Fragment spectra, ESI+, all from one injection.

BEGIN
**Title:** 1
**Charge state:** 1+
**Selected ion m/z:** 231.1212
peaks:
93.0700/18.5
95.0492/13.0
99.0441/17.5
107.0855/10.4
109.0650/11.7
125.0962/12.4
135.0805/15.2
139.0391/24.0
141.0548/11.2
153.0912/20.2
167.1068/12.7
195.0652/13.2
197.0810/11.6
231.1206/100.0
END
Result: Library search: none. No formula scored well. By mass alone: 107.0855 C8H11+, 93.0700 C7H9+. RT = 87 s

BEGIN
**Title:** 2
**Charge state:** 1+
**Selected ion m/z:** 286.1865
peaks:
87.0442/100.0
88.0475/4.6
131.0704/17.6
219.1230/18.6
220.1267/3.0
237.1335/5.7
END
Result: Best ion formula, uncertain: C11H28NO7+. This scan alone may not settle the call. (p = 0.68). RT = 86 s.
Peak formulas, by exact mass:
  m/z 87.0442 C4H7O2+
  m/z 131.0704 C6H11O3+
  m/z 219.1230 C10H19O5+
  m/z 237.1335 C10H21O6+
Possible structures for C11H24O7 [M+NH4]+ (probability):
  COC(O)COCCOCCOCCOCCO: 0.10
  none of these: 0.90

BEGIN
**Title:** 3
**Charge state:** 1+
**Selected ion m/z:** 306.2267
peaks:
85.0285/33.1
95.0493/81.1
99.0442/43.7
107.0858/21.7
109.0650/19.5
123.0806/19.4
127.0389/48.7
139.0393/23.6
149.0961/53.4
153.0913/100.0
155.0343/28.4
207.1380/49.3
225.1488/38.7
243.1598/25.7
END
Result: Best ion formula, uncertain: C15H32NO5+. (p = 0.69). RT = 84 s.
Peak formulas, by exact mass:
  m/z 85.0285 C4H5O2+
  m/z 95.0493 C6H7O+
  m/z 99.0442 C5H7O2+
  m/z 107.0858 C8H11+
  m/z 109.0650 C7H9O+
  m/z 127.0389 C6H7O3+
  m/z 139.0393 C7H7O3+
  m/z 149.0961 C10H13O+
  m/z 153.0913 C9H13O2+
  m/z 207.1380 C13H19O2+
  m/z 225.1488 C13H21O3+
  m/z 243.1598 C13H23O4+

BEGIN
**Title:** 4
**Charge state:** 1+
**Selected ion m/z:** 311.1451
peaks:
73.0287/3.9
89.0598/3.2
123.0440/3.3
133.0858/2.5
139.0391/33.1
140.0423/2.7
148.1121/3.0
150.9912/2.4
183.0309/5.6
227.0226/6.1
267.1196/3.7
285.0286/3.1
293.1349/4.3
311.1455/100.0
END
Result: Best ion formula, uncertain: C14H24NaO6+. This scan alone may not settle the call. (p = 0.75). RT = 87 s.
Peak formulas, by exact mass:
  m/z 73.0287 C3H5O2+
  m/z 89.0598 C4H9O2+
  m/z 123.0440 C7H7O2+
  m/z 133.0858 C6H13O3+
  m/z 139.0391 C7H7O3+
  m/z 267.1196 C12H20NaO5+
  m/z 293.1349 C14H22NaO5+
  m/z 311.1455 C14H24NaO6+ precursor

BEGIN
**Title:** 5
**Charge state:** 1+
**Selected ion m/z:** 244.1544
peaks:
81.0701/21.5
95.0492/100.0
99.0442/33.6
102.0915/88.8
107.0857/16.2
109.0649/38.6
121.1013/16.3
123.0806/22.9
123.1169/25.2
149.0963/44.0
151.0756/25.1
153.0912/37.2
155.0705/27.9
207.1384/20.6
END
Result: Best ion formula, uncertain: C12H22NO4+. This scan alone may not settle the call. (p = 0.80). RT = 85 s.
Peak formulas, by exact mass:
  m/z 81.0701 C6H9+
  m/z 95.0492 C6H7O+
  m/z 99.0442 C5H7O2+
  m/z 107.0857 C8H11+
  m/z 109.0649 C7H9O+
  m/z 123.1169 C9H15+
  m/z 149.0963 C10H13O+
  m/z 151.0756 C9H11O2+
  m/z 153.0912 C9H13O2+
  m/z 155.0705 C8H11O3+

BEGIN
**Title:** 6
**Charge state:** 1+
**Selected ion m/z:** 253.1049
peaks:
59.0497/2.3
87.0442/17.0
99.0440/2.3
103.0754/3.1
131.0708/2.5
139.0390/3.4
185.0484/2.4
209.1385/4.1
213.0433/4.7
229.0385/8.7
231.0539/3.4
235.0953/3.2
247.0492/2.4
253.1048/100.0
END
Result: Likely formula C11H18O5 ([M+Na]+, ion C11H18NaO5+). (p = 0.71). RT = 85 s.
Peak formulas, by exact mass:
  m/z 59.0497 C3H7O+
  m/z 87.0442 C4H7O2+
  m/z 99.0440 C5H7O2+
  m/z 103.0754 C5H11O2+
  m/z 131.0708 C6H11O3+
  m/z 139.0390 C7H7O3+
  m/z 235.0953 C11H16NaO4+
  m/z 253.1048 C11H18NaO5+ precursor

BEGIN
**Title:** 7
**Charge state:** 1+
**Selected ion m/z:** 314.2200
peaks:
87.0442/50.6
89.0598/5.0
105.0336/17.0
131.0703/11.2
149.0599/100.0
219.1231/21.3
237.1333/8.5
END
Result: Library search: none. No formula scored well. By mass alone: 89.0598 C4H9O2+, 87.0442 C4H7O2+. RT = 85 s

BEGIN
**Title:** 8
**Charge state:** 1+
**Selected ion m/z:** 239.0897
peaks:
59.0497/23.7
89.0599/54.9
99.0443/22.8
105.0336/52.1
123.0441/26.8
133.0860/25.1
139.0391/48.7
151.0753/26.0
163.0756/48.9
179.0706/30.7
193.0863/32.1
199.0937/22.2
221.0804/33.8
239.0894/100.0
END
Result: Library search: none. No formula scored well. Mass differences fit H2O to 221.0804. By mass alone: 89.0599 C4H9O2+, 59.0497 C3H7O+. RT = 86 s

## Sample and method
Organism or sample type: Homo sapiens
Instrument: Q Exactive
Sample: method: C18 reverse phase, positive ESI, Q Exactive; extract: ethanol-water (9:1); material: arm skin swab; time: day 8
